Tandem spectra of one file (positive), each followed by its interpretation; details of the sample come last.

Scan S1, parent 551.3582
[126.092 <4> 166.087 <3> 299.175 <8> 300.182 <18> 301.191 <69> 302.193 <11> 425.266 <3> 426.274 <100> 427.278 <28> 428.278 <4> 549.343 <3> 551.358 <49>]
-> Tentative composition C32H47N4O4+. (p = 0.50). RT 6.0 min.
Peak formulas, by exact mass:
299.175 C18H23N2O2+
300.182 C18H24N2O2+•
301.191 C18H25N2O2+
426.274 C25H36N3O3+ loss of C7H11NO
551.358 C32H47N4O4+ precursor

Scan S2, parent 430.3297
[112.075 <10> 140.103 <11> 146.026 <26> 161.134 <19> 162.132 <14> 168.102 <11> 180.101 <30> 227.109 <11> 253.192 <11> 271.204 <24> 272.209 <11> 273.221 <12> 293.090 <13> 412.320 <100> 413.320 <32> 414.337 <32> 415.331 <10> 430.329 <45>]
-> Ion formula C27H44NO3+; adduct and structure open. RT 6.0 min.

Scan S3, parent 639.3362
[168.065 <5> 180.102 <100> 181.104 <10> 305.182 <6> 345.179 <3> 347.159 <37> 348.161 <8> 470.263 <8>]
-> C34H47N4O8+; most likely C34H46N4O8 as [M+H]+. No structure assigned. Likely class: Tetrapyrroles and derivatives. (p = 0.77). RT 6.1 min.
Peak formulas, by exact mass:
180.102 C10H14NO2+
305.182 C12H25N4O5+
347.159 C18H23N2O5+

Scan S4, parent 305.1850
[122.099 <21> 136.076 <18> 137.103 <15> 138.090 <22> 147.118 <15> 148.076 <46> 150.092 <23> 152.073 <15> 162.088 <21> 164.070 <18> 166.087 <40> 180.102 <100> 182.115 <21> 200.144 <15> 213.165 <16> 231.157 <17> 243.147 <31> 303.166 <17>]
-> C17H25N2O3+; most likely C17H24N2O3 as [M+H]+. No structure assigned. RT 6.2 min.

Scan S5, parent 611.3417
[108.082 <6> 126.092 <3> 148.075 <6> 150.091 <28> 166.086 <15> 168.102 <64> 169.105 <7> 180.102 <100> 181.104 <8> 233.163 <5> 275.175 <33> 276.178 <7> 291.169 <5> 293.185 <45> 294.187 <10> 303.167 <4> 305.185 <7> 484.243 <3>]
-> C33H47N4O7+; most likely C33H46N4O7 as [M+H]+. No structure assigned. Likely class: Tetrapyrroles and derivatives. (p = 0.83). RT 6.2 min.
Peak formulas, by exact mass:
108.082 C7H10N+
148.075 C9H10NO+
150.091 C9H12NO+
166.086 C9H12NO2+
168.102 C9H14NO2+
180.102 C10H14NO2+
275.175 C16H23N2O2+
291.169 C16H23N2O3+
293.185 C16H25N2O3+
305.185 C17H25N2O3+

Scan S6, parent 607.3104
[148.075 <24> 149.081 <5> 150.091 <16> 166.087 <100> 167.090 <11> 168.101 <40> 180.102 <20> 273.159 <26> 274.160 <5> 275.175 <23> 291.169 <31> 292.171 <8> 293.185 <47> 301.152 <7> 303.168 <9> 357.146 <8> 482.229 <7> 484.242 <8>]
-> Tentative composition C33H43N4O7+. (p = 0.88). RT 6.2 min.
Peak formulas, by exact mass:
148.075 C9H10NO+
150.091 C9H12NO+
166.087 C9H12NO2+
180.102 C10H14NO2+
273.159 C16H21N2O2+
275.175 C16H23N2O2+
291.169 C16H23N2O3+
293.185 C16H25N2O3+
357.146 C19H21N2O5+
482.229 C26H32N3O6+ loss of C7H11NO
484.242 C26H34N3O6+ loss of C7H9NO

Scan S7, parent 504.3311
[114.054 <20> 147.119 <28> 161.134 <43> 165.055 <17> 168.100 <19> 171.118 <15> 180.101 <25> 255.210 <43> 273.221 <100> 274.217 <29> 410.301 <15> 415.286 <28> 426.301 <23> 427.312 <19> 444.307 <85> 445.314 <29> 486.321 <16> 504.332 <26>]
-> Tentative composition C29H46NO6+. RT 6.2 min.

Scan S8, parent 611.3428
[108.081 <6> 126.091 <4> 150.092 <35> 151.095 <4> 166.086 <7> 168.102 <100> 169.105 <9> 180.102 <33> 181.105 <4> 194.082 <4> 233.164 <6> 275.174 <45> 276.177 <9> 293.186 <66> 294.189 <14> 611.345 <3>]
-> Tentative composition C33H47N4O7+. Likely class: Tetrapyrroles and derivatives. (p = 0.85). RT 6.2 min.
Peak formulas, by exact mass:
108.081 C7H10N+
126.091 C7H12NO+
150.092 C9H12NO+
166.086 C9H12NO2+
168.102 C9H14NO2+
180.102 C10H14NO2+
194.082 C10H12NO3+
233.164 C14H21N2O+
275.174 C16H23N2O2+
293.186 C16H25N2O3+
611.345 C33H47N4O7+ precursor

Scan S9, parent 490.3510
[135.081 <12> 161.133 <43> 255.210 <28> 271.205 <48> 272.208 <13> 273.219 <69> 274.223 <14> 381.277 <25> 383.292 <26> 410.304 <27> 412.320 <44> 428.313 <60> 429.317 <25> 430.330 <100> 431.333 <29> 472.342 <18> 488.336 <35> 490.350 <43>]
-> C29H48NO5+; most likely C29H47NO5 as [M+H]+. No structure assigned. (p = 0.88). RT 6.3 min.
Peak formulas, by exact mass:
135.081 C9H11O+
161.133 C12H17+
255.210 C19H27+
271.205 C19H27O+
381.277 C26H37O2+ loss of C3H11NO3
383.292 C26H39O2+ loss of C3H9NO3
410.304 C27H40NO2+ loss of C2H8O3
412.320 C27H42NO2+ loss of C2H6O3
428.313 C27H42NO3+ loss of C2H6O2
430.330 C27H44NO3+ loss of C2H4O2
472.342 C29H46NO4+ loss of H2O
490.350 C29H48NO5+ precursor
Possible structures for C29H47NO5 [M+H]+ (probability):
CC(=O)OC1CC(CO)CNC12OC1CC3C4CCC5CC(O)CCC5(C)C4CCC3(C)C1C2C (in silico) (0.10)
CC(=O)OC1CCC2(C)C(CCC3C2CCC2(C)C3CC3OC4(NCC(CO)CC4O)C(C)C32)C1 (in silico) (0.03)
other (0.87)

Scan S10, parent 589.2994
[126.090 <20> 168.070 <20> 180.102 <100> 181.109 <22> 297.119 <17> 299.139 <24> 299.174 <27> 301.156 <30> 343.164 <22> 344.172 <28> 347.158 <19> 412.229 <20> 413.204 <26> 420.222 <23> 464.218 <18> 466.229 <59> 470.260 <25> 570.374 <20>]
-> Tentative composition C33H41N4O6+. (p = 0.58). RT 6.3 min.
Peak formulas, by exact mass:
180.102 C10H14NO2+
181.109 C8H13N4O+
297.119 C12H17N4O5+
299.139 C17H19N2O3+
299.174 C18H23N2O2+
301.156 C17H21N2O3+
343.164 C19H23N2O4+
344.172 C19H24N2O4+•
412.229 C28H30NO2+ loss of C5H11N3O4
464.218 C26H30N3O5+ loss of C7H11NO
Possible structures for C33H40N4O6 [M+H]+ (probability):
C=CC1=C(C)C(CC2=NC(=Cc3[nH]c(CC4NC(=O)C(C)=C4CC)c(C)c3CCC(=O)O)C(CCC(=O)O)=C2C)NC1=O (0.38)
other (0.62)

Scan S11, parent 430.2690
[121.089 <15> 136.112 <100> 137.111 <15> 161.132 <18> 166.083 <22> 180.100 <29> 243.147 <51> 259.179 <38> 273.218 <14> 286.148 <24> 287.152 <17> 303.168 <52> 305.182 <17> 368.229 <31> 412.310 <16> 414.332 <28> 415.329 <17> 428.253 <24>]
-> By mass alone: 161.132 C12H17+, 136.112 C9H14N+. RT 6.4 min.

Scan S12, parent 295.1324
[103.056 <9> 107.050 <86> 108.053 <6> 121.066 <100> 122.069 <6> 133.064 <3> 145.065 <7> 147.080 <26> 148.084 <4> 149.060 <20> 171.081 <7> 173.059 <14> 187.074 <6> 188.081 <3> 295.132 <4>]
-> C19H19O3+; most likely C19H18O3 as [M+H]+. No structure assigned. (p = 0.73). RT 6.4 min.
Peak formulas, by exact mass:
121.066 C8H9O+ loss of C11H10O2
145.065 C10H9O+ loss of C9H10O2
147.080 C10H11O+ loss of C9H8O2
149.060 C9H9O2+ loss of C10H10O
171.081 C12H11O+ loss of C7H8O2
173.059 C11H9O2+ loss of C8H10O
187.074 C12H11O2+ loss of C7H8O
295.132 C19H19O3+ precursor

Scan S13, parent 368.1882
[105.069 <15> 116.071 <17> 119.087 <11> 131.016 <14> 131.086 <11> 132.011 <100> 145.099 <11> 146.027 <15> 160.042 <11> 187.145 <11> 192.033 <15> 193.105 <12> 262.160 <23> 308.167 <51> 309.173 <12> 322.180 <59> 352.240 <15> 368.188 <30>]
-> C19H30NO4S+; most likely C19H29NO4S as [M+H]+. No structure assigned. (p = 0.87). RT 6.4 min.
Peak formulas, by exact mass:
105.069 C8H9+
116.071 C5H10NO2+
131.016 C5H7O2S+
131.086 C10H11+
132.011 C4H6NO2S+
146.027 C5H8NO2S+
160.042 C6H10NO2S+
192.033 C6H10NO4S+ loss of C13H20
193.105 C12H17S+ loss of C7H13NO4
262.160 C19H20N+ loss of H10O4S
308.167 C17H26NO2S+ loss of C2H4O2
368.188 C19H30NO4S+ precursor

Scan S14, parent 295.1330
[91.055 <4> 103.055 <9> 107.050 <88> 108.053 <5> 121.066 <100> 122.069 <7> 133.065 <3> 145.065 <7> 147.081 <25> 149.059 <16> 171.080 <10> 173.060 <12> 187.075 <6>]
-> C19H19O3+; most likely C19H18O3 as [M+H]+. No structure assigned. (p = 0.73). RT 6.4 min.
Peak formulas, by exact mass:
103.055 C8H7+ loss of C11H12O3
121.066 C8H9O+ loss of C11H10O2
145.065 C10H9O+ loss of C9H10O2
147.081 C10H11O+ loss of C9H8O2
149.059 C9H9O2+ loss of C10H10O
171.080 C12H11O+ loss of C7H8O2
173.060 C11H9O2+ loss of C8H10O
187.075 C12H11O2+ loss of C7H8O

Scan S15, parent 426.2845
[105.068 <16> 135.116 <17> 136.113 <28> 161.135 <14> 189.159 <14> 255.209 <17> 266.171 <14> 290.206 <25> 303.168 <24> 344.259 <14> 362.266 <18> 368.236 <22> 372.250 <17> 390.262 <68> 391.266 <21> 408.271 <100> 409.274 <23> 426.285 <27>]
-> C23H40NO6+; most likely C23H39NO6 as [M+H]+. No structure assigned. RT 6.5 min.

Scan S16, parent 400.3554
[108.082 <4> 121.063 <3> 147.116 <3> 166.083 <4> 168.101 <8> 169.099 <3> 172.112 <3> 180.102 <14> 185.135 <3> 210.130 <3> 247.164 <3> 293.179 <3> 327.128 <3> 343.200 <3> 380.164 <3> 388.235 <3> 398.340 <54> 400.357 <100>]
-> Tentative formulas, best first: C27H46NO+ (score 0.18, explains 25%). By mass alone: 147.116 C11H15+. RT 6.5 min.

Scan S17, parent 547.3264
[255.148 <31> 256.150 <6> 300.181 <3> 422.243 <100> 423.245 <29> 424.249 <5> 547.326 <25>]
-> C32H43N4O4+; most likely C32H42N4O4 as [M+H]+. No structure assigned. Likely class: Tetrapyrroles and derivatives. (p = 0.80). RT 6.6 min.
Peak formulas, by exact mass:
255.148 C16H19N2O+
422.243 C25H32N3O3+ loss of C7H11NO
547.326 C32H43N4O4+ precursor

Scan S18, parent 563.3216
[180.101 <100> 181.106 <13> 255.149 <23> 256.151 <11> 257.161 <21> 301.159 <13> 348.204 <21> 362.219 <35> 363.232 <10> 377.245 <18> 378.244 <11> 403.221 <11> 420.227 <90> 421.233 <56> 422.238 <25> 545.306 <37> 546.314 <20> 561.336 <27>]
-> C32H43N4O5+; most likely C32H42N4O5 as [M+H]+. No structure assigned. (p = 0.75). RT 6.6 min.
Peak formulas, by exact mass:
180.101 C10H14NO2+
255.149 C16H19N2O+
257.161 C11H21N4O3+
301.159 C22H21O+
348.204 C19H28N2O4+•
362.219 C20H30N2O4+•
363.232 C25H31O2+
377.245 C21H33N2O4+ loss of C11H10N2O
378.244 C25H32NO2+ loss of C7H11N3O3
403.221 C22H31N2O5+ loss of C10H12N2
420.227 C25H30N3O3+ loss of C7H13NO2

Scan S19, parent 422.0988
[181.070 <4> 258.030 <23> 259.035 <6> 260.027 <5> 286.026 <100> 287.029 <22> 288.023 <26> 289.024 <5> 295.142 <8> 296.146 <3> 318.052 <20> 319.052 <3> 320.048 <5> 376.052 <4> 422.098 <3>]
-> Likely O-Des[2-aminoethyl]-O-carboxymethyl dehydroamlodipine, CCOC(=O)c1c(COCC(=O)O)nc(C)c(C(=O)OC)c1-c1ccccc1Cl (C20H20ClNO7, [M+H]+). Likely class: Benzene and substituted derivatives. (p = 0.86). RT 6.7 min.
Peak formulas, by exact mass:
181.070 C6H13O6+
258.030 C14H9ClNO2+ loss of C6H12O5
286.026 C15H9ClNO3+ loss of C5H12O4
318.052 C16H13ClNO4+ loss of C4H8O3
320.048 C19H11ClNO2+ loss of CH10O5
422.098 C20H21ClNO7+ precursor
Possible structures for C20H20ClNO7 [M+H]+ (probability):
O-Des[2-aminoethyl]-O-carboxymethyl dehydroamlodipine, CCOC(=O)c1c(COCC(=O)O)nc(C)c(C(=O)OC)c1-c1ccccc1Cl (0.86)
other (0.14)

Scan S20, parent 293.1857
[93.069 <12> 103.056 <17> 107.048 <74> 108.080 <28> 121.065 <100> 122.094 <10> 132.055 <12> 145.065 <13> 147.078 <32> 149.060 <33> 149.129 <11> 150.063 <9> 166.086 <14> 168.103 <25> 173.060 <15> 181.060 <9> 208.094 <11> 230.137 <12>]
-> C16H25N2O3+; most likely C16H24N2O3 as [M+H]+. No structure assigned. (p = 0.78). RT 6.7 min.
Peak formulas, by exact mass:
93.069 C7H9+
107.048 C7H7O+ loss of C9H18N2O2
108.080 C7H10N+ loss of C9H15NO3
121.065 C8H9O+ loss of C8H16N2O2
145.065 C10H9O+ loss of C6H16N2O2
149.060 C9H9O2+ loss of C7H16N2O
149.129 C6H17N2O2+ loss of C10H8O
166.086 C9H12NO2+ loss of C7H13NO
168.103 C9H14NO2+ loss of C7H11NO
181.060 C8H9N2O3+ loss of C8H16

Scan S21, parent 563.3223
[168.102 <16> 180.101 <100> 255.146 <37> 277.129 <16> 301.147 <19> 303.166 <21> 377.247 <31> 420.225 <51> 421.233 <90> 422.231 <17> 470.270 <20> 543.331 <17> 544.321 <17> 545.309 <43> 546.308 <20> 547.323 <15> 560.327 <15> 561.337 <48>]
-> C32H43N4O5+; most likely C32H42N4O5 as [M+H]+. No structure assigned. This scan alone may not settle the call. (p = 0.72). RT 6.8 min.
Peak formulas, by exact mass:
168.102 C9H14NO2+
180.101 C10H14NO2+
255.146 C11H19N4O3+
277.129 C13H17N4O3+
301.147 C21H19NO+•
303.166 C12H23N4O5+
377.247 C26H33O2+ loss of C6H10N4O3
420.225 C25H30N3O3+ loss of C7H13NO2
422.231 C26H32NO4+ loss of C6H11N3O
470.270 C31H36NO3+ loss of CH7N3O2
545.309 C32H41N4O4+ loss of H2O

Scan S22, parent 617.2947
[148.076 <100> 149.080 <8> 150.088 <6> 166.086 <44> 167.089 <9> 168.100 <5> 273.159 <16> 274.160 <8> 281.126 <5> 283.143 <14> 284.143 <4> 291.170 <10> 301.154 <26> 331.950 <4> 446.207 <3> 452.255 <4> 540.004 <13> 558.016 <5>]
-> C34H41N4O7+; most likely C34H40N4O7 as [M+H]+. No structure assigned. This scan alone may not settle the call. (p = 0.86). RT 6.8 min.
Peak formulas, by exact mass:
148.076 C9H10NO+
166.086 C9H12NO2+
273.159 C16H21N2O2+
283.143 C17H19N2O2+
291.170 C16H23N2O3+
301.154 C17H21N2O3+
452.255 C26H34N3O4+ loss of C8H7NO3

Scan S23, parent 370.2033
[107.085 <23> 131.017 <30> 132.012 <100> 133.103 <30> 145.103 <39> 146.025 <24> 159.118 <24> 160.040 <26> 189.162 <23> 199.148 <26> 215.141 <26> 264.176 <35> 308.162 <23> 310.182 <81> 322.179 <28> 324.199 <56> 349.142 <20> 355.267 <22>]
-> Tentative composition C19H32NO4S+. This scan alone may not settle the call. (p = 0.81). RT 6.9 min.
Peak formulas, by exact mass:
107.085 C8H11+
131.017 C5H7O2S+
132.012 C4H6NO2S+
160.040 C9H6NO2+
199.148 C15H19+ loss of C4H13NO4S
310.182 C17H28NO2S+ loss of C2H4O2
324.199 C18H30NO2S+ loss of CH2O2

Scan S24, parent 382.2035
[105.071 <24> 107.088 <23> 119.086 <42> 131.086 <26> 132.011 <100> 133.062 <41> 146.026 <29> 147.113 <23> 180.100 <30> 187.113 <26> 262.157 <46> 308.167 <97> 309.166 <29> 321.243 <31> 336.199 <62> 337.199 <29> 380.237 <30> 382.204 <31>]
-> Tentative composition C20H32NO4S+. RT 6.9 min.

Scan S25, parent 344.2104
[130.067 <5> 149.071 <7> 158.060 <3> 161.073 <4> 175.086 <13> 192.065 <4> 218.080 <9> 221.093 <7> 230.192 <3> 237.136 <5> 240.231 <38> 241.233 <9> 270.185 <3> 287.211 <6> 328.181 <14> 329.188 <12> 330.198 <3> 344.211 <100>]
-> C23H26N3+; most likely C23H25N3 as [M+H]+. No structure assigned. RT 6.9 min.

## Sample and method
Source: Homo sapiens
Acquired on: maXis
Sample metadata: method: aqueous extract, maXis; material: gastrointestinal mucosal biopsy or stool
Title: Human dataset
Keywords: Human, Gastrointestinal tract
Accession: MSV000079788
